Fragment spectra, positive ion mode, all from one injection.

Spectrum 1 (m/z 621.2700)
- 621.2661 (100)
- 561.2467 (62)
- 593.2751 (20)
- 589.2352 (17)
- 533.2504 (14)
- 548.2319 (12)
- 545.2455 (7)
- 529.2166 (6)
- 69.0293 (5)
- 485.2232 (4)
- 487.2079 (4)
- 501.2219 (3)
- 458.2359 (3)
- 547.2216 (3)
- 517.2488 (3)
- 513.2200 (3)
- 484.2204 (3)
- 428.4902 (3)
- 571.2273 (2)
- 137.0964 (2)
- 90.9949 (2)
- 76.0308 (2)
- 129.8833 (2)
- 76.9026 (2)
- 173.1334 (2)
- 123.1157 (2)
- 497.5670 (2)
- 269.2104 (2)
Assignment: Best ion formula, uncertain: C36H37N4O6+. tR 10.7 min.

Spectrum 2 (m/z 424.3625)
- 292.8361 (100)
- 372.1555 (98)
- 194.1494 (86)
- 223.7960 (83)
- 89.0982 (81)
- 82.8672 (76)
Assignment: Best ion formula, uncertain: C22H50NO6+. This scan alone may not settle the call. tR 10.8 min.

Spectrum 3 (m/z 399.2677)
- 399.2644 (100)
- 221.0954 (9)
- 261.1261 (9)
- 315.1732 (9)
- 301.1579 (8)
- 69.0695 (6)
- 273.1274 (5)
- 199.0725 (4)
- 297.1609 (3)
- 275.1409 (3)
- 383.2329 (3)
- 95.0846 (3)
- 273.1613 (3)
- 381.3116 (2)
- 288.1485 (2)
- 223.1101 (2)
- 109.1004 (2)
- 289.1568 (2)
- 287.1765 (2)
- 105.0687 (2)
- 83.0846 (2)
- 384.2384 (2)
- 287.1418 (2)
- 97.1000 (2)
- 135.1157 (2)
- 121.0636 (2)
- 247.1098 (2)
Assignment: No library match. Candidate ion formulas, none certain: C29H35O+ (score 0.77, explains 61%). Fragments with one fitting formula: 135.1157 C10H15+, 109.1004 C8H13+, 95.0846 C7H11+, 83.0846 C6H11+, 69.0695 C5H9+. tR 11.3 min.

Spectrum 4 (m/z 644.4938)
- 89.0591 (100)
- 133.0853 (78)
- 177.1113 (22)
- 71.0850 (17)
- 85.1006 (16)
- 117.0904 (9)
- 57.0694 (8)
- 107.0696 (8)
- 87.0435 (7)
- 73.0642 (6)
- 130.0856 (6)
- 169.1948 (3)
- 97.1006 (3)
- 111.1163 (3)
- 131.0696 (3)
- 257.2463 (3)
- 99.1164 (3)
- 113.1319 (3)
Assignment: Tentatively CCCCCCCCCCCCOCCOCCOCCOCCOCCOCCOCCOCCOCCOCCO or a related isomer (C32H66O11, [M+NH4]+). Confidence 0.53. tR 11.1 min.
Structure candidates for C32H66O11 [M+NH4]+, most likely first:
CCCCCCCCCCCCOCCOCCOCCOCCOCCOCCOCCOCCOCCOCCO (0.53)
other (0.47)

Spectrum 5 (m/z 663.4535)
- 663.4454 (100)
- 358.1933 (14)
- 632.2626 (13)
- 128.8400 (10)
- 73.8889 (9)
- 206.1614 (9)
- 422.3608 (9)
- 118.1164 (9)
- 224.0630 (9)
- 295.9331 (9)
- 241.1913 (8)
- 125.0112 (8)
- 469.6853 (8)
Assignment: Best ion formula, uncertain: C42H64O4P+. This scan alone may not settle the call. tR 11.0 min.

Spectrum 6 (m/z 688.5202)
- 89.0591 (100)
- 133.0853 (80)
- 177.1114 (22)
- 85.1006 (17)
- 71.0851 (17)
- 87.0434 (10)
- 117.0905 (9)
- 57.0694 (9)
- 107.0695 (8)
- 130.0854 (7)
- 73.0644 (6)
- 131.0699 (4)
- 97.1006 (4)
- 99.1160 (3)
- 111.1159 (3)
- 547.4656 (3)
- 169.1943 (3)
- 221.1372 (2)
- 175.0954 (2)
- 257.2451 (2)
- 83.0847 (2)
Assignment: Tentatively CCCCCCCCCCCCOCCOCCOCCOCCOCCOCCOCCOCCOCCOCCOCCO or a related isomer (C34H70O12, [M+NH4]+). Likely class: Organooxygen compounds. Confidence 0.56. tR 11.1 min.
Structure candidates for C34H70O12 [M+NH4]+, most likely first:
CCCCCCCCCCCCOCCOCCOCCOCCOCCOCCOCCOCCOCCOCCOCCO (0.56)
other (0.44)

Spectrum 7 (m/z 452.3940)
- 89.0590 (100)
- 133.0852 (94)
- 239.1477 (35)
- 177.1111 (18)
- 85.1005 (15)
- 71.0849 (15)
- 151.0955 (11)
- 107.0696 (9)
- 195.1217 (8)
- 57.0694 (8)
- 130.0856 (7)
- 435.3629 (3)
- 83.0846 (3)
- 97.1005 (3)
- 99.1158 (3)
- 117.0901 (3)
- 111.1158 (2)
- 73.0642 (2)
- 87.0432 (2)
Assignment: Likely CCCCCCCCCCCCCCOCCOCCOCCOCCOCCO or a close isomer (C24H50O6, [M+NH4]+). Likely class: Organooxygen compounds. Confidence 0.73. tR 10.7 min.
Structure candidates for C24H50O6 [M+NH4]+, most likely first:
CCCCCCCCCCCCCCOCCOCCOCCOCCOCCO (0.73)
other (0.27)

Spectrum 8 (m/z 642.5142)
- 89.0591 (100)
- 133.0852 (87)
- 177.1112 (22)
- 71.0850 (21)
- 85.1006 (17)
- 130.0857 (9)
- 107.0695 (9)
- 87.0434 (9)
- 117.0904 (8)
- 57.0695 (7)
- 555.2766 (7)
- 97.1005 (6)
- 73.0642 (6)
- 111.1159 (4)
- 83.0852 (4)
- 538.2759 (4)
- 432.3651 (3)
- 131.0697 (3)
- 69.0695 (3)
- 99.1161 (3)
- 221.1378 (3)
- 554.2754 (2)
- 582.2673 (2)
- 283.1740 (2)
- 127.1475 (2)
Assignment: Tentatively CCCCCCCCCCCCCCCOCCOCCOCCOCCOCCOCCOCCOCCOCCO or a related isomer (C33H68O10, [M+NH4]+). Likely class: Organooxygen compounds. Confidence 0.56. tR 10.9 min.
Structure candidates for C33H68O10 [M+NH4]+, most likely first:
CCCCCCCCCCCCCCCOCCOCCOCCOCCOCCOCCOCCOCCOCCO (0.56)
other (0.44)

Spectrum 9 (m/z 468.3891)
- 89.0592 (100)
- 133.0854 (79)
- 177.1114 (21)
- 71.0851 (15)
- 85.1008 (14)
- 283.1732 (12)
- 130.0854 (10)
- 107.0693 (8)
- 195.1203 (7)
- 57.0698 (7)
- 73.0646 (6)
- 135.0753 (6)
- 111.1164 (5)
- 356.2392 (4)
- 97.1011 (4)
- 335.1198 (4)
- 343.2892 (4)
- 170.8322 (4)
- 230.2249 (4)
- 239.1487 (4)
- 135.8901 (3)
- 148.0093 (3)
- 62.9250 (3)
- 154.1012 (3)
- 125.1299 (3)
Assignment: Tentatively Hexaethylene glycol monododecyl ether, CCCCCCCCCCCCOCCOCCOCCOCCOCCOCCO or a related isomer (C24H50O7, [M+NH4]+). Confidence 0.54. tR 10.9 min.
Structure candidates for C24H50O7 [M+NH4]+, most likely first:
Hexaethylene glycol monododecyl ether, CCCCCCCCCCCCOCCOCCOCCOCCOCCOCCO (0.54)
other (0.46)

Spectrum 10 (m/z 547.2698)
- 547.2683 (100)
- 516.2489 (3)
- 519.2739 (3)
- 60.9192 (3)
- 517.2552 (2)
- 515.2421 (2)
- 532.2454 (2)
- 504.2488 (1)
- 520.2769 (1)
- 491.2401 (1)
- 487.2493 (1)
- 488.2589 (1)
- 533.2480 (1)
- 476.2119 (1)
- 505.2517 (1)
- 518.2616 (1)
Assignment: Best ion formula, uncertain: C34H35N4O3+. tR 11.3 min.

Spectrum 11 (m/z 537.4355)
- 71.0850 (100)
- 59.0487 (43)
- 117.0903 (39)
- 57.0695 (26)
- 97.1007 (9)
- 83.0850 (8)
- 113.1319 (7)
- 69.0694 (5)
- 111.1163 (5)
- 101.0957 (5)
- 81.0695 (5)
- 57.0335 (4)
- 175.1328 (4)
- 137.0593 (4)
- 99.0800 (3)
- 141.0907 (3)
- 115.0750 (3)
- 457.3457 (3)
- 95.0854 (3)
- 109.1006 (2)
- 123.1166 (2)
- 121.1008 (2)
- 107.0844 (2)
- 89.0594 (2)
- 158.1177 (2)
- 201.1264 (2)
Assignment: Best ion formula, uncertain: C29H61O8+. Likely class: Organooxygen compounds. Confidence 0.89. tR 10.8 min.

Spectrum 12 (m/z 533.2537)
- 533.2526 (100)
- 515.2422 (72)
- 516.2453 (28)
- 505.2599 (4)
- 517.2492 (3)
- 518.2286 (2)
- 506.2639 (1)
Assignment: Best ion formula, uncertain: C33H33N4O3+. Confidence 0.60. tR 10.8 min.

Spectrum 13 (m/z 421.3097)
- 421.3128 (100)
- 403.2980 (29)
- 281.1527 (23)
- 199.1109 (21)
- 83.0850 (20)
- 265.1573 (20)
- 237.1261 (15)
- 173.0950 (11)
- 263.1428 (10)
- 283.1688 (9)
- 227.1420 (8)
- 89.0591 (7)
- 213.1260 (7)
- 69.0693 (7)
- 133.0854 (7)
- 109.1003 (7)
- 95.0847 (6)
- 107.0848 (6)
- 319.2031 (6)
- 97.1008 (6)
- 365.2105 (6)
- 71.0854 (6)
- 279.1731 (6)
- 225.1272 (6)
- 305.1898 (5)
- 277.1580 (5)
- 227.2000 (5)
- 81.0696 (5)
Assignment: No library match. No formula scored well. Mass differences fit H2O to 403.2980. Fragments with one fitting formula: 133.0854 C6H13O3+, 109.1003 C8H13+, 89.0591 C4H9O2+, 83.0850 C6H11+, 69.0693 C5H9+. Commonly read as 133.0854 (polyethylene glycol unit), 89.0591 (polyethylene glycol unit), though other structures fit. tR 10.8 min.

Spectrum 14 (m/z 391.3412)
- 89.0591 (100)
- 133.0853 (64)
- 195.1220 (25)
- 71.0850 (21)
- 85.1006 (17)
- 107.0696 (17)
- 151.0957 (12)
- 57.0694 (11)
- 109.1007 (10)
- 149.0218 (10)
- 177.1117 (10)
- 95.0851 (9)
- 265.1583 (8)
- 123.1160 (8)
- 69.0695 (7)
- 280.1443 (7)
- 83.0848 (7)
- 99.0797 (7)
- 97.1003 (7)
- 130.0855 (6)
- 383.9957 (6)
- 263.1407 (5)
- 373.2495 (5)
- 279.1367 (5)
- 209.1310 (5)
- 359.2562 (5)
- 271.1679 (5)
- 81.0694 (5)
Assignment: Tentatively 2-[2-[2-(2-tetradecoxyethoxy)ethoxy]ethoxy]ethanol, CCCCCCCCCCCCCCOCCOCCOCCOCCO or a related isomer (C22H46O5, [M+H]+). Confidence 0.61. tR 10.7 min.
Structure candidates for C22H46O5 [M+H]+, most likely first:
2-[2-[2-(2-tetradecoxyethoxy)ethoxy]ethoxy]ethanol, CCCCCCCCCCCCCCOCCOCCOCCOCCO (0.61)
other (0.39)

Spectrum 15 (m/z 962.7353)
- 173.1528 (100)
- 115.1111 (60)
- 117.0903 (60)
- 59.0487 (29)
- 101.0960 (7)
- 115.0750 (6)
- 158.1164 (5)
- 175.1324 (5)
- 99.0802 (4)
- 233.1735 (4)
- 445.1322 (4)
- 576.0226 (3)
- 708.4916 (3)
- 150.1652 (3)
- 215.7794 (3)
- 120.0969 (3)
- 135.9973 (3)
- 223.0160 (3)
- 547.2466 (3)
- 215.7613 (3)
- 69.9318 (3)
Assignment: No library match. No formula scored well. Fragments with one fitting formula: 173.1528 C10H21O2+, 117.0903 C6H13O2+, 115.1111 C7H15O+, 101.0960 C6H13O+, 59.0487 C3H7O+. tR 11.1 min.

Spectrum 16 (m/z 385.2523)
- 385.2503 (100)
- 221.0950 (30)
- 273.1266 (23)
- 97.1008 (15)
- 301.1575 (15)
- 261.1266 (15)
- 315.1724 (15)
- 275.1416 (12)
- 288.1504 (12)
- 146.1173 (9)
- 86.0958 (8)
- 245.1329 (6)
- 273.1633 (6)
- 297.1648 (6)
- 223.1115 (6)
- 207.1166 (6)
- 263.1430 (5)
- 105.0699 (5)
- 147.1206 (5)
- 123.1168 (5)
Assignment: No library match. No formula scored well. Fragments with one fitting formula: 97.1008 C7H13+, 86.0958 C5H12N+. Commonly read as 86.0958 (leucine or isoleucine immonium), though other structures fit. tR 11.1 min.

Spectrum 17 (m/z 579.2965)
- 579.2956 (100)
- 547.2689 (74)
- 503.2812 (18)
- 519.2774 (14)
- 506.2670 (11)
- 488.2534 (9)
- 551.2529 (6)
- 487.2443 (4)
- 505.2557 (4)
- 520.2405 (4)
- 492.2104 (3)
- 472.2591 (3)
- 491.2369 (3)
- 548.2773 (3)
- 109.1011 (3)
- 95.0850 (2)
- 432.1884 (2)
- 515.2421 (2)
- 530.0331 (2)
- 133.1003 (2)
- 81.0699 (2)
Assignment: Best ion formula, uncertain: C35H39N4O4+. Confidence 0.70. tR 11.2 min.
Structure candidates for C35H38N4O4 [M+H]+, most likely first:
C=Cc1c2[nH]c(c1C)C=C1NC(=C3c4[nH]c(c(C)c4C(=O)C3C(=O)OC)C=c3[nH]c(c(C)c3CC)=C2)C(CCC=O)C1C (0.18)
C=Cc1c2[nH]c(c1C)C=C1NC(=C3c4[nH]c(c(C)c4C(=O)C3C(=O)OC)C=c3[nH]c(c(C=O)c3CC)=C2)C(CCC)C1C (0.13)
C=Cc1c(C)c2cc3nc(cc4nc(cc5[nH]c(cc1[nH]2)c(C)c5CC)C(C)=C4CCC(=O)OC)C(CCC(=O)O)=C3C (0.05)
CCc1c(C)c2cc3[nH]c(cc4nc(c5c6nc(cc1[nH]2)C(C)=C6CC5)C(CCC(=O)OC)C4C)c(C)c3C=CC(=O)O (0.03)
other (0.61)

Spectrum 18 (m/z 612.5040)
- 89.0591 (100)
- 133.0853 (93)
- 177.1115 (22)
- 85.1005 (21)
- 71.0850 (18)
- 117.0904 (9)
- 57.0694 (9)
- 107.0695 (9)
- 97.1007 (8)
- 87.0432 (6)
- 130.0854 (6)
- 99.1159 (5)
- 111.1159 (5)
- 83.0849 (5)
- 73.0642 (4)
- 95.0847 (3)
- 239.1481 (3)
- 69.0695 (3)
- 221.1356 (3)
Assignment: Tentatively CCCCCCCCCCCCCCCCOCCOCCOCCOCCOCCOCCOCCOCCO or a related isomer (C32H66O9, [M+NH4]+). Likely class: Organooxygen compounds. Confidence 0.69. tR 11.1 min.
Structure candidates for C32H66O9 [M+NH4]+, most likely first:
CCCCCCCCCCCCCCCCOCCOCCOCCOCCOCCOCCOCCOCCO (0.69)
other (0.31)

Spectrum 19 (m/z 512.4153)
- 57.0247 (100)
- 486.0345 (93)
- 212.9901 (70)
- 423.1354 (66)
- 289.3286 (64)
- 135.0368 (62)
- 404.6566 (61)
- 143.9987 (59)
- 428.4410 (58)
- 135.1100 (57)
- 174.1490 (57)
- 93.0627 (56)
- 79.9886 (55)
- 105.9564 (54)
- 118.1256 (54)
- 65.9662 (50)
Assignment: The ion is C26H58NO8+. This scan alone may not settle the call. tR 11.0 min.

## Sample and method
Source given for the study: environmental samples
Instrument: LTQ Orbitrap Elite
Study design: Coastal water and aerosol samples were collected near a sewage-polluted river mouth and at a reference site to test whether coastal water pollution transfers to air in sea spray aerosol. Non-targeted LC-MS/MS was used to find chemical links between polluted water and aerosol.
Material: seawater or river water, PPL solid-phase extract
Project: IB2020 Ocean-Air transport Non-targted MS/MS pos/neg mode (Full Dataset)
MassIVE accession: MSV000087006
